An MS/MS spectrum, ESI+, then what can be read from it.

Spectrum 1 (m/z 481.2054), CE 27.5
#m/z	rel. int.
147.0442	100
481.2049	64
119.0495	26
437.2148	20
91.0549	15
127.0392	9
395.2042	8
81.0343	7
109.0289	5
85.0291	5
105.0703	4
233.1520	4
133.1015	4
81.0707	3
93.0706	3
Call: Small ions: 127.0392 C6H7O3+, 91.0549 C7H7+. Candidate ion formulas, none certain: C22H34NaO10+ (score 0.16, explains 80%).

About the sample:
Organism listed for the study: Perilla frutescens
Acquired on: Q Exactive
Data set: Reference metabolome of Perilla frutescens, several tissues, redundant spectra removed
